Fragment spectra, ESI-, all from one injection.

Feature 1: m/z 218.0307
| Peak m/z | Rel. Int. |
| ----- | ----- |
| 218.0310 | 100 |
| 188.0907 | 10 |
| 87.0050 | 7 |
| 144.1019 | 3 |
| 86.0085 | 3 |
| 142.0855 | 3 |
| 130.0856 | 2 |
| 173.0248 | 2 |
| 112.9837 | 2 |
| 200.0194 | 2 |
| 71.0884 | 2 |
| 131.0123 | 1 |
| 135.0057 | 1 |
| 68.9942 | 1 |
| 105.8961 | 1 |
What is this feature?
Losses from the precursor: H2O to 200.0194. Formula: undetermined. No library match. Observed at 413 s. Energy setting: 30.

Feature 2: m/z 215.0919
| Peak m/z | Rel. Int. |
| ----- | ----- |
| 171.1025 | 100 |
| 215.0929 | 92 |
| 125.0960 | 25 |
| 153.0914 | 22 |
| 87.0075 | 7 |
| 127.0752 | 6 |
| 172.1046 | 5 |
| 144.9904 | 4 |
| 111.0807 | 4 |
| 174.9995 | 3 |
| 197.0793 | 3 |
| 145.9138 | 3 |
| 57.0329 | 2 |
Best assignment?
Formula: undetermined. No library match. Observed at 422 s. Energy setting: 30.

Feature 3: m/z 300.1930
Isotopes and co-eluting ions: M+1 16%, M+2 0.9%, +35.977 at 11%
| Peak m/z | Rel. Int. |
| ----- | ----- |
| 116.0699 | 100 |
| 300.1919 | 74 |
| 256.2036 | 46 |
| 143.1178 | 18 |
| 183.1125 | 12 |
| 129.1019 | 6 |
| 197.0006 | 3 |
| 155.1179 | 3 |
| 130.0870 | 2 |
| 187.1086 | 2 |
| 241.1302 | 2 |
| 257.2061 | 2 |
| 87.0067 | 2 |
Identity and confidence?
Ion formula probably C14H26N3O4-. The call may need more than this one scan. Observed at 422 s. Energy setting: 30.

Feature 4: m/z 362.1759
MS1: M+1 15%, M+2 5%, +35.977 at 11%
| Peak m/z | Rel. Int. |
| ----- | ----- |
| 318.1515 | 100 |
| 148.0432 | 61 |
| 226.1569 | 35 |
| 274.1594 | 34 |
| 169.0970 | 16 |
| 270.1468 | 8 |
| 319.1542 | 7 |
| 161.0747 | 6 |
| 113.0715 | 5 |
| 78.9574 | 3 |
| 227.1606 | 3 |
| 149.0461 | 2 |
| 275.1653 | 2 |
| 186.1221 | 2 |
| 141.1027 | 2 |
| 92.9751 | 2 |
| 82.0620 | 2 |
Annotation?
Ion C15H28N3O5S-, likely [M-H]- of C15H29N3O5S; structure open. Observed at 424 s. Energy setting: 30.

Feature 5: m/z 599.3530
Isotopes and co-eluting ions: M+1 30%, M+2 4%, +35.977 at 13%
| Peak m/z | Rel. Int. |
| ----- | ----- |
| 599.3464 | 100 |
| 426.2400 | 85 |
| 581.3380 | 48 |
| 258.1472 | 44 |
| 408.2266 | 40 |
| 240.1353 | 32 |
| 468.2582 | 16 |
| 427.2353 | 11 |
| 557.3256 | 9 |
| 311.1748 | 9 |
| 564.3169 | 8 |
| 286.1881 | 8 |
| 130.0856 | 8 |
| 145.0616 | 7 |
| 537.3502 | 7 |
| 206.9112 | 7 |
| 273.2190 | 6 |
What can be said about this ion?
Ion formula probably C26H47N8O8-. (p = 0.61). Observed at 424 s. Energy setting: 30.
Fragment ions: 599.3464: C26H47N8O8- (precursor) | 581.3380: C26H45N8O7- | 557.3256: C25H45N6O8- | 311.1748: C19H23N2O2- | 258.1472: C16H20NO2- | 240.1353: C13H20O4-• | 145.0616: C5H9N2O3- | 130.0856: C6H12NO2-

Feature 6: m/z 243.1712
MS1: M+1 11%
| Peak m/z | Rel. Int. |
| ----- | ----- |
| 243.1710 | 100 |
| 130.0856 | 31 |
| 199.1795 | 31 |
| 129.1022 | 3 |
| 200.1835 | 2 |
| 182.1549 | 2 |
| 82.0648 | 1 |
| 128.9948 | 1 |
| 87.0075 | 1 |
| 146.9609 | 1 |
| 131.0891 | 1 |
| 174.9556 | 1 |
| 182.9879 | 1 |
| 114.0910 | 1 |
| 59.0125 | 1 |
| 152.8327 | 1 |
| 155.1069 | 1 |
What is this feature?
Losses from the precursor: CO2 to 199.1795. Formula: undetermined. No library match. Observed at 427 s. Energy setting: 30.

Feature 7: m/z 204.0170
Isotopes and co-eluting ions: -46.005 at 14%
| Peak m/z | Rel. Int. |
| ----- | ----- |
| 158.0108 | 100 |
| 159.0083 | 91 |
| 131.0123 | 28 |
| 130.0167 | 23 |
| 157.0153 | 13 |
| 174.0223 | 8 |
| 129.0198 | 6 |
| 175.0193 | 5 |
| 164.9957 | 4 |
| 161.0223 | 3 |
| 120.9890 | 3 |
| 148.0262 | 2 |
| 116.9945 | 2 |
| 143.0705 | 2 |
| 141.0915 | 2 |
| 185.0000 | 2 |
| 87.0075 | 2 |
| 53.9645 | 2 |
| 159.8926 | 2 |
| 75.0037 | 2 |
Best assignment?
Losses from the precursor: CH2O2 to 158.0108, C2H2O3 to 130.0167. Formula: undetermined. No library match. Observed at 429 s. Energy setting: 30.

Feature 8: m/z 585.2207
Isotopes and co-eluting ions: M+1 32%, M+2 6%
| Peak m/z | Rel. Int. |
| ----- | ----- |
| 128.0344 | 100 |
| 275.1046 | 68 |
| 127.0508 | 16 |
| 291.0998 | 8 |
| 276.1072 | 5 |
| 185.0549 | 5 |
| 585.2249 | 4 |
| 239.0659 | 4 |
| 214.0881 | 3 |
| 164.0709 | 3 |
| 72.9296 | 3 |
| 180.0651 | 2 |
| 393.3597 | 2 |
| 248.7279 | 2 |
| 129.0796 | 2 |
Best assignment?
Ion C28H33N4O10-, likely [M-H]- of C28H34N4O10; structure open. (p = 0.89). Observed at 433 s. Energy setting: 30.
Fragment ions: 291.0998: C19H15O3- | 275.1046: C17H13N3O-• | 185.0549: C7H9N2O4- | 128.0344: C5H6NO3- | 127.0508: C5H7N2O2-

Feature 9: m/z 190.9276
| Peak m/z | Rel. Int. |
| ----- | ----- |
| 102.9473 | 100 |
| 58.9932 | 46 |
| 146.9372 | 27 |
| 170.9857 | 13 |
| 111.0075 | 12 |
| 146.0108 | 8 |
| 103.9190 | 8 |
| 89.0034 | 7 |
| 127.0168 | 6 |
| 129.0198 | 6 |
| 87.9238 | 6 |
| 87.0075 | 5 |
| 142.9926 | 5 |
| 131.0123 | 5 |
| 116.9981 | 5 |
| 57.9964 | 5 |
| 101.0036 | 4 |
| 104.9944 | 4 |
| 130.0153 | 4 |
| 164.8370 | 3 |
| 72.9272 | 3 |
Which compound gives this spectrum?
Likely inorganic or metal-containing ion. (p = 0.80). Observed at 436 s. Energy setting: 30.

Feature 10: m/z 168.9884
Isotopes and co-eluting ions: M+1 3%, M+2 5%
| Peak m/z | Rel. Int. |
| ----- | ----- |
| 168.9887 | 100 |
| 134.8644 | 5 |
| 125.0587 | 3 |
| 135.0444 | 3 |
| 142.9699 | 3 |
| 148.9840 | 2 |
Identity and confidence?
Likely inorganic or metal-containing ion. (p = 0.65). Observed at 444 s. Energy setting: 30.

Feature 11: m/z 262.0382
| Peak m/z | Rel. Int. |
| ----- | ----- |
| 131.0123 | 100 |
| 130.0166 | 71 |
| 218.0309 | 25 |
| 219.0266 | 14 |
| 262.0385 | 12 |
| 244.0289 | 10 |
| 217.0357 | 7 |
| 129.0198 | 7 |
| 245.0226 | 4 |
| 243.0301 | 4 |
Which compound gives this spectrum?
Likely metal adduct ion. (p = 0.60). Observed at 447 s. Energy setting: 30.

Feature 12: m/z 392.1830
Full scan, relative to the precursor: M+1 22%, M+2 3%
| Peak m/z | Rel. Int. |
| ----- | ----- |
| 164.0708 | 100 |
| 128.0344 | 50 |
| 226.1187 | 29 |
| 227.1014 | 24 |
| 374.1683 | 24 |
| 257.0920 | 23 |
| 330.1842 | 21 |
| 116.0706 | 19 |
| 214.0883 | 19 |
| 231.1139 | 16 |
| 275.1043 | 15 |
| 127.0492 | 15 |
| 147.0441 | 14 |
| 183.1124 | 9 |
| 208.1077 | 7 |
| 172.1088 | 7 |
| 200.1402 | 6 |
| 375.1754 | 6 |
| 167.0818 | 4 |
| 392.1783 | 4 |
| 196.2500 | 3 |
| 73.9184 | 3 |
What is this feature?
[M-H]- of C19H27N3O6; a weak lead is Val-Glu-Phe, CC(C)C(N)C(=O)NC(CCC(=O)O)C(=O)NC(Cc1ccccc1)C(=O)O or something close to it. (p = 0.64). Observed at 460 s. Energy setting: 30.
Fragment ions: 392.1783: C19H26N3O6- (precursor) | 275.1043: C17H13N3O-• | 257.0920: C14H13N2O3- | 227.1014: C10H15N2O4- | 226.1187: C10H16N3O3- | 208.1077: C10H14N3O2- | 183.1124: C9H15N2O2- | 172.1088: C7H14N3O2- | 167.0818: C8H11N2O2- | 164.0708: C9H10NO2- | 147.0441: C9H7O2- | 128.0344: C5H6NO3- | 116.0706: C5H10NO2-
Chance of each structure for C19H27N3O6 [M-H]-: Val-Glu-Phe, CC(C)C(N)C(=O)NC(CCC(=O)O)C(=O)NC(Cc1ccccc1)C(=O)O: 0.64 | not listed: 0.36

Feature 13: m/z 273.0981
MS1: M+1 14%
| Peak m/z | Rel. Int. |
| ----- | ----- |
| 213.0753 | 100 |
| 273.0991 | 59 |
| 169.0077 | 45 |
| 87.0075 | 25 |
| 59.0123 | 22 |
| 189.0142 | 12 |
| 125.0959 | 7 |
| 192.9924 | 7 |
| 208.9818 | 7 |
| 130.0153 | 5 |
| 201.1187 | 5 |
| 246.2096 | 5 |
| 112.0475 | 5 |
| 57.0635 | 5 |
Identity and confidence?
Losses from the precursor: C2H4O2 to 213.0753. Formula: undetermined. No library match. Observed at 464 s. Energy setting: 30.

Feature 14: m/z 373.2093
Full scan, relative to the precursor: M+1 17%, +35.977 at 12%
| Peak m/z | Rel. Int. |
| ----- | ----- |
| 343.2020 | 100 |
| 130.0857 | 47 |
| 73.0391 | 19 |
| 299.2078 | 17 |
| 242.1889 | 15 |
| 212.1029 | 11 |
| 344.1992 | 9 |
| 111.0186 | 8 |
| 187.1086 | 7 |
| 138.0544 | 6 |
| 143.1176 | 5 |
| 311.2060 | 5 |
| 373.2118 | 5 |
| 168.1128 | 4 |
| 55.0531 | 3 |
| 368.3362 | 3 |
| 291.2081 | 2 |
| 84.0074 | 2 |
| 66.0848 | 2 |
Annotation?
Losses from the precursor: C2H2O3 to 299.2078. Formula: undetermined. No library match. Observed at 464 s. Energy setting: 30.

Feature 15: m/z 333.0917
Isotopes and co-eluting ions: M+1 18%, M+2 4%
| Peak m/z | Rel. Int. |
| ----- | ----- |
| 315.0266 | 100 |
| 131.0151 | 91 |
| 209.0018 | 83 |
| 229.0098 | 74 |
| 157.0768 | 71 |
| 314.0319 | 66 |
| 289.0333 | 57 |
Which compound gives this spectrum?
Ion formula probably C16H17N2O4S-. Another ion of the same compound would help confirm this. Observed at 465 s. Energy setting: 30.

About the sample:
Sample origin: Homo sapiens
MS platform: Agilent 6545 QTOF
Preparation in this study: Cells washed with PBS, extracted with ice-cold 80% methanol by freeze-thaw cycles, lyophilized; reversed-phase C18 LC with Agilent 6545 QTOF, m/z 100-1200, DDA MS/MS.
Extract: 80% methanol
Strain: MDA-MB-231
Genotype: KDM2B knockdown (shKDM2B)
Material: breast cancer cells
Sample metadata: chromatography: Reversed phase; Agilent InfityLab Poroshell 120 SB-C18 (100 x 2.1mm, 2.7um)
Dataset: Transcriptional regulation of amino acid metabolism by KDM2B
